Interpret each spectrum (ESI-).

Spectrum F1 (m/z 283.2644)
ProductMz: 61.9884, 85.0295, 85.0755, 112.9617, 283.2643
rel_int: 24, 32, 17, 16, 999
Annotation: Best ion formula, uncertain: C18H35O2-. Retention 10.7 min. CE 77.

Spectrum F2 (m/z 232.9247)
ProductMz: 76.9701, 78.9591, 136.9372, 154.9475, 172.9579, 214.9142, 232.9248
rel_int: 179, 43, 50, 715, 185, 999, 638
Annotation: Reads as inorganic or metal-containing ion. The spectrum may be mixed. Retention 10.7 min. CE 77.

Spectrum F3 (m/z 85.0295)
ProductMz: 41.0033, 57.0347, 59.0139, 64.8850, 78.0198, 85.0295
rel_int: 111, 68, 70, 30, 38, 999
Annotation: Ion C4H5O2-, likely [M-H]- of C4H6O2; structure open. Retention 10.7 min. CE 77.
Peak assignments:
  m/z 41.0033 C2HO- (C2H4O lost)
  m/z 57.0347 C3H5O- (CO lost)
  m/z 59.0139 C2H3O2- (C2H2 lost)
  m/z 85.0295 C4H5O2- precursor
Chance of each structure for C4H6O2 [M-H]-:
  Methacrylic acid, C=C(C)C(=O)O, p=0.37
  2-oxabicyclo[2.1.0]pentan-5-ol, OC1C2COC12, p=0.06
  but-3-yne-2,2-diol, C#CC(C)(O)O, p=0.05
  other, p=0.52

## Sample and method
Species: Mus musculus
Acquired on: Thermo orbitrap exploris 240
Treatment: unlabeled BCAA
Genotype: control (empty vector)
Material: differentiated brown adipocytes
Sample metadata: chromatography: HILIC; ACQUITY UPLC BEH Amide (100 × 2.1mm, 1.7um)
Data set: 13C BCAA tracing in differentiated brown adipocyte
